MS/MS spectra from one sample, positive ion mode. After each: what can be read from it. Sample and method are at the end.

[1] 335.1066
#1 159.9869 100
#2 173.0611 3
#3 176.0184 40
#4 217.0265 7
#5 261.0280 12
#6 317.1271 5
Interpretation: The ion is C16H19N2O4S+. A better scan would help confirm this. Some main peaks are unassigned, so the spectrum may be mixed. Observed at 161 s.

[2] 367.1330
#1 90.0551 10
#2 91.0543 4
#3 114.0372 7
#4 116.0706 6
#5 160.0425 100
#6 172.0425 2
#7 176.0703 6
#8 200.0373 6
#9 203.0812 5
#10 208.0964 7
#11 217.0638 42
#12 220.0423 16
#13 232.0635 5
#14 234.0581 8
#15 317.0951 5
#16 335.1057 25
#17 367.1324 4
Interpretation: [M+H]+ of C17H22N2O5S, probably COC(=O)C(NC(=O)Cc1ccccc1)C1NC(C(=O)O)C(C)(C)S1. Likely class: Carboxylic acids and derivatives. Observed at 160 s.
Structure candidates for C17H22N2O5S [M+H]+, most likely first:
- COC(=O)C(NC(=O)Cc1ccccc1)C1NC(C(=O)O)C(C)(C)S1 (72%)
- not listed (28%)
Annotated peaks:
- m/z 90.0551 C3H8NO2+
- m/z 114.0372 C5H8NS+
- m/z 116.0706 C5H10NO2+
- m/z 160.0425 C6H10NO2S+ from *C1NC(C(=O)O)C(C)(C)S1
- m/z 176.0703 C10H10NO2+
- m/z 200.0373 C8H10NO3S+
- m/z 203.0812 C11H11N2O2+
- m/z 208.0964 C11H14NO3+ from *C(NC(=O)Cc1ccccc1)C(=O)OC
- m/z 220.0423 C11H10NO2S+
- m/z 232.0635 C9H14NO4S+ from *C(C(=O)OC)C1NC(C(=O)O)C(C)(C)S1
- m/z 234.0581 C12H12NO2S+
- m/z 317.0951 C16H17N2O3S+
- m/z 335.1057 C16H19N2O4S+
- m/z 367.1324 precursor

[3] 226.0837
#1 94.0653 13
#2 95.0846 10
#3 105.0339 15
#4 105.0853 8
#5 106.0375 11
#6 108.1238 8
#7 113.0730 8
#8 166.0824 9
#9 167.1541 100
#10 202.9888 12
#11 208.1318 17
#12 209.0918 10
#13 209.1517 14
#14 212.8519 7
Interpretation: Low-mass fragments fit 94.0653 C6H8N+. Observed at 181 s.

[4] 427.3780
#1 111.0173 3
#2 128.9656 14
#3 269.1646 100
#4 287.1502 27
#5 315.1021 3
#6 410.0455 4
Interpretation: Best ion formula, uncertain: C26H51O4+. A better scan would help confirm this. Some main peaks are unassigned, so the spectrum may be mixed. Observed at 140 s.

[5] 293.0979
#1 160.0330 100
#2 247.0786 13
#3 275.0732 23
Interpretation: The ion is C10H17N2O8+. A better scan would help confirm this. Observed at 156 s.

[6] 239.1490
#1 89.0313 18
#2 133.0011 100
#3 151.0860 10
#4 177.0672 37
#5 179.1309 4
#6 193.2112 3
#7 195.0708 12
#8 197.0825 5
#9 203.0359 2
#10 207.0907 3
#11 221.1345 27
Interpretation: The ion is C10H23O6+. A better scan would help confirm this. Some main peaks are unassigned, so the spectrum may be mixed. Observed at 185 s.

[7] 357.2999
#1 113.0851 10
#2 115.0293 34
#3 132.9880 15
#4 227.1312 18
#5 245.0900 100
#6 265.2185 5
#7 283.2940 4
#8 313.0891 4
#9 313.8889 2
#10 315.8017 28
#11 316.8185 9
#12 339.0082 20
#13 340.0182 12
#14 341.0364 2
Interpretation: Best ion formula, uncertain: C21H41O4+. A better scan would help confirm this. Some main peaks are unassigned, so the spectrum may be mixed. Observed at 138 s.

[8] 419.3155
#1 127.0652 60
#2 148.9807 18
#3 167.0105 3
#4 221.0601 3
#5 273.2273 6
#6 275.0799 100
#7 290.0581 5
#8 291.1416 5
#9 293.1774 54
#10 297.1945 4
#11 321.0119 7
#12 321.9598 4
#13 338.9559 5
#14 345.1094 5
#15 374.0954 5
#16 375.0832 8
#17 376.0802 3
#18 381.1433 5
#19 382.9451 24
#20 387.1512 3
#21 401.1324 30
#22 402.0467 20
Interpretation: The ion is C26H43O4+. A better scan would help confirm this. Some main peaks are unassigned, so the spectrum may be mixed. Observed at 150 s.

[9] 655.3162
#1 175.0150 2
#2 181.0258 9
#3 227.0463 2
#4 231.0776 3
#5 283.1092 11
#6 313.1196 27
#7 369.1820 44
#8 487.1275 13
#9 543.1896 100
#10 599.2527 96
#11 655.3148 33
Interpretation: Candidate ion formulas, none certain: C40H44N2NaO5+, score 0.22. Precursor loses C4H8 to 599.2527. Observed at 172 s.

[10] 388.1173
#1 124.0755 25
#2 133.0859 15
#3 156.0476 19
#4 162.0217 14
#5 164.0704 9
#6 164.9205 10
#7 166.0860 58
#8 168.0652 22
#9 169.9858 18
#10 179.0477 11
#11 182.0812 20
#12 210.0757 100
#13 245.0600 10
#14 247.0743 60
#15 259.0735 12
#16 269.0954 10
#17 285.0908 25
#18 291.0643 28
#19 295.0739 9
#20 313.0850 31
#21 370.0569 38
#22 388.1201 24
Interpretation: Likely O=C(O)CNC(=O)C(CS)NC(=O)CCC(NCc1ccco1)C(=O)O or a close isomer (C15H21N3O7S, [M+H]+). Observed at 157 s.
Structure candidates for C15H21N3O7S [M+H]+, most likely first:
- O=C(O)CNC(=O)C(CS)NC(=O)CCC(NCc1ccco1)C(=O)O (71%)
- not listed (29%)
Annotated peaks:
- m/z 124.0755 C7H10NO+
- m/z 133.0859 C6H13O3+
- m/z 156.0476 C7H10NOS+
- m/z 162.0217 C5H8NO3S+
- m/z 164.0704 C9H10NO2+
- m/z 166.0860 C9H12NO2+
- m/z 168.0652 C8H10NO3+
- m/z 182.0812 C9H12NO3+
- m/z 210.0757 C10H12NO4+
- m/z 245.0600 C9H13N2O4S+
- m/z 247.0743 C9H15N2O4S+
- m/z 259.0735 C10H15N2O4S+
- m/z 269.0954 C12H17N2O3S+
- m/z 285.0908 C12H17N2O4S+
- m/z 291.0643 C10H15N2O6S+
- m/z 295.0739 C13H15N2O4S+
- m/z 313.0850 C13H17N2O5S+
- m/z 388.1201 precursor

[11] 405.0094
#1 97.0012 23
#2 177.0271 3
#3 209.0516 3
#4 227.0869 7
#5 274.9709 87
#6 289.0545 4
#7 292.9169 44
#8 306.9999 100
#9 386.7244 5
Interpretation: Best ion formula, uncertain: C9H15N2O12P2+. A better scan would help confirm this. Observed at 149 s.

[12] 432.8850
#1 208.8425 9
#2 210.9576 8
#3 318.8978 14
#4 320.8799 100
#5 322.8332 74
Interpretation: Likely inorganic or metal-containing ion. Observed at 142 s.

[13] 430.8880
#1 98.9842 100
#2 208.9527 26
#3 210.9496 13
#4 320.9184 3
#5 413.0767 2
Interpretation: Likely inorganic or metal-containing ion. Observed at 138 s.

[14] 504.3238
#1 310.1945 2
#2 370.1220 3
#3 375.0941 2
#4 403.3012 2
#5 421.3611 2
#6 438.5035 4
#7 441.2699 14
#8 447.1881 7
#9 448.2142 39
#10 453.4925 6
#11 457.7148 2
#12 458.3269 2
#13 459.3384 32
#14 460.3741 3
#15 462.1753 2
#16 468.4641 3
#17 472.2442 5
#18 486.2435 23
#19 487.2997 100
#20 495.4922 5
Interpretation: Best ion formula, uncertain: C29H47NO4P+. A better scan would help confirm this. Observed at 167 s.

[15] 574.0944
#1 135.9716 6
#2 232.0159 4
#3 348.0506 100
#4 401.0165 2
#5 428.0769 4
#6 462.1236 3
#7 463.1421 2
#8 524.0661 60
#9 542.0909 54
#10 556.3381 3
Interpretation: The ion is C16H26N5O14P2+. A better scan would help confirm this. Observed at 155 s.

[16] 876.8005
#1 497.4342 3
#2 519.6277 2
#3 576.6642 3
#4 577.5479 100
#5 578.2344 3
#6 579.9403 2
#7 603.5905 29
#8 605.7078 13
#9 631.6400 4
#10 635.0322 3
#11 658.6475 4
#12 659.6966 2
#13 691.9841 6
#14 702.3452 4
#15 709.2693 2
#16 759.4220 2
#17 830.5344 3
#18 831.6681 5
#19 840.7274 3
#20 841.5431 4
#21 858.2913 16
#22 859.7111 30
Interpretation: Best ion formula, uncertain: C55H106NO6+. Observed at 183 s.

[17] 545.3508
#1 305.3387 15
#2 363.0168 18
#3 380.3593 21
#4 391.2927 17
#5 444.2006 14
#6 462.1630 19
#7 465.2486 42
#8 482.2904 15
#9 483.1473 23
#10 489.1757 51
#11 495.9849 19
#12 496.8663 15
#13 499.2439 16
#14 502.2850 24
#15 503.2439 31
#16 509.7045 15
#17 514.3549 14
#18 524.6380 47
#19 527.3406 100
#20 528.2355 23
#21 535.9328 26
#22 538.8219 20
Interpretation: Best ion formula, uncertain: C31H50N2O4P+. This ion alone may not settle the call. Observed at 172 s.

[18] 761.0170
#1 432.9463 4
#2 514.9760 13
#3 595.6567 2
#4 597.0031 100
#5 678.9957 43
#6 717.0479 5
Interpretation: Probably not a sample metabolite as such: salt cluster ion, C18H27O18Na10+. A better scan would help confirm this. Observed at 197 s.

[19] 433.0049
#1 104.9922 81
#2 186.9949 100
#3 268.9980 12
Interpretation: Probably not a sample metabolite as such: salt cluster ion, C10H15O10Na6+. Observed at 196 s.

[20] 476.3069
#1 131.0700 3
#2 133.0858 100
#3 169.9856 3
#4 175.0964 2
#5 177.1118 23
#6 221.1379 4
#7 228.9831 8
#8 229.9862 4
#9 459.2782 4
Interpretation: [M+NH4]+ of C20H42O11, probably decaethylene glycol, OCCOCCOCCOCCOCCOCCOCCOCCOCCOCCO. Likely class: Organooxygen compounds. Observed at 190 s.
Structure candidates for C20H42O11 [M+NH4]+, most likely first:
- decaethylene glycol, OCCOCCOCCOCCOCCOCCOCCOCCOCCOCCO (87%)
- not listed (13%)
Annotated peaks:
- m/z 133.0858 C6H13O3+ from *CCOCCOCCO
- m/z 177.1118 C8H17O4+ from *CCOCCOCCOCCO

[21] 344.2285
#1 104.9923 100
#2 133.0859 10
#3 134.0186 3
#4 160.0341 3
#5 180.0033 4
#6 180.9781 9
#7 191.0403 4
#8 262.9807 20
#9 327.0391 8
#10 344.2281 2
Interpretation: The ion is C14H34NO8+. Some main peaks are unassigned, so the spectrum may be mixed. Observed at 192 s.

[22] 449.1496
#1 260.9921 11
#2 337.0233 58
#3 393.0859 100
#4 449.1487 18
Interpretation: Best ion formula, uncertain: C19H31O8P2+. A better scan would help confirm this. Observed at 161 s.
Structure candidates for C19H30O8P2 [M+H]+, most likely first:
- CC(C)(C)c1ccc(OP2(=O)OCC3(COP(=O)(O)OC3)CO2)c(C(C)(C)C)c1 (32%)
- not listed (68%)
Annotated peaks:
- m/z 260.9921 C5H11O8P2+
- m/z 337.0233 C11H15O8P2+
- m/z 393.0859 C15H23O8P2+
- m/z 449.1487 precursor

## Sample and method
Source: Homo sapiens
MS platform: LTQ Orbitrap Velos
Preparation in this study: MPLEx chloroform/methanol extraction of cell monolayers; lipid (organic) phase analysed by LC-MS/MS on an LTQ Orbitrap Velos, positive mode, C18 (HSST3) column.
Run details: time: 7 h; material: cultured lung cells, lipid extract; method: lipidomics LC-MS/MS, positive mode, C18 column, LTQ Orbitrap Velos; treatment: pandemic H1N1 influenza virus (Cal04); strain: Calu-3; extract: MPLEx chloroform/methanol, organic phase (lipids)
Project: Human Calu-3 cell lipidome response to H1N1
